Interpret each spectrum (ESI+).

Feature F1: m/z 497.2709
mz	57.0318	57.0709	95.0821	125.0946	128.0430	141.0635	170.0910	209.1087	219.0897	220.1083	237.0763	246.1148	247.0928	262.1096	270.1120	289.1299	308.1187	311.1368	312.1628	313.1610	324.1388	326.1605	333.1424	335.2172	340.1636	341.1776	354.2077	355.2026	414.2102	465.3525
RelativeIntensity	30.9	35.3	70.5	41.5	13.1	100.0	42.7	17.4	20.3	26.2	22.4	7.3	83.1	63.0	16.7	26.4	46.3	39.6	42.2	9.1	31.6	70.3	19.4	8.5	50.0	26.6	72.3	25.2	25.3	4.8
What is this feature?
By mass alone: 57.0709 C4H9+, 57.0318 C3H5O+. tR 129 s.

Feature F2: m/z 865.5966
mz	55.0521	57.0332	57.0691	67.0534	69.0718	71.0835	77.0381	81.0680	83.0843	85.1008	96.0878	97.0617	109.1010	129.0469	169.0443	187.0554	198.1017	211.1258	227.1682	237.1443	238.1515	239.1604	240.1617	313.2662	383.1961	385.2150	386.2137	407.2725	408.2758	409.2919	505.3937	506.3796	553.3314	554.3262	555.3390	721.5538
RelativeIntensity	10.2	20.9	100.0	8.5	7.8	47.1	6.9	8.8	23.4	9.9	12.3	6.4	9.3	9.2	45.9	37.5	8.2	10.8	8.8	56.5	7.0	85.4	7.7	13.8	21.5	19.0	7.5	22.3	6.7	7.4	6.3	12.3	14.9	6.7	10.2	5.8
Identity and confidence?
By mass alone: 109.1010 C8H13+, 85.1008 C6H13+, 83.0843 C6H11+, 57.0691 C4H9+, 57.0332 C3H5O+. tR 203 s.

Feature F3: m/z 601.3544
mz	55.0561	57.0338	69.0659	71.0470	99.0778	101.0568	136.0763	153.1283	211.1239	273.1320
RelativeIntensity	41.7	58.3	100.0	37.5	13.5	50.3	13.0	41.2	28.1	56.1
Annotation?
By mass alone: 153.1283 C10H17O+, 57.0338 C3H5O+. tR 134 s.

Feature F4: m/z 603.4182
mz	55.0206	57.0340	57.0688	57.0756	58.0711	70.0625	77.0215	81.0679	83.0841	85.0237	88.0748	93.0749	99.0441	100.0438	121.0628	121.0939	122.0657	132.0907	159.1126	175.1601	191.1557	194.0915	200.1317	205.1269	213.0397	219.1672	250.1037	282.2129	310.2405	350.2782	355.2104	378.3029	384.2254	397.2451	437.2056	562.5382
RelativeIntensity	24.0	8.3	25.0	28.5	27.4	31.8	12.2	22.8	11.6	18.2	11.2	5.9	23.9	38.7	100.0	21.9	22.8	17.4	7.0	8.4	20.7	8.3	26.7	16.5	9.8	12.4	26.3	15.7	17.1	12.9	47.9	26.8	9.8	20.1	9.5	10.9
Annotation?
By mass alone: 88.0748 C4H10NO+, 83.0841 C6H11+, 77.0215 C2H5O3+, 57.0688 C4H9+, 57.0340 C3H5O+. tR 188 s.

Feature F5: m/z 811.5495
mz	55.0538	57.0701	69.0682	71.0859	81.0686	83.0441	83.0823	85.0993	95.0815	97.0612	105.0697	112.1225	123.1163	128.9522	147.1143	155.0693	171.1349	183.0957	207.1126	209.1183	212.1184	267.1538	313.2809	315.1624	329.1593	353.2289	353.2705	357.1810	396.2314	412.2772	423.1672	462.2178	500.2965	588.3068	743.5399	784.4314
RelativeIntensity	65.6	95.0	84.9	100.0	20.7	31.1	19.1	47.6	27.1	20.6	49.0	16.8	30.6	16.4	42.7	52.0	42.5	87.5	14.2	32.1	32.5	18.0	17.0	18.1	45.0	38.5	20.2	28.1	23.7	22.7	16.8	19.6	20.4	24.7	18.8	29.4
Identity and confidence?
By mass alone: 105.0697 C8H9+, 85.0993 C6H13+, 71.0859 C5H11+, 69.0682 C5H9+, 57.0701 C4H9+, 55.0538 C4H7+. tR 190 s.

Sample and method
Organism or sample type: Antarctic bacteria
Acquired on: Agilent QTOF
Medium: CGA
Title: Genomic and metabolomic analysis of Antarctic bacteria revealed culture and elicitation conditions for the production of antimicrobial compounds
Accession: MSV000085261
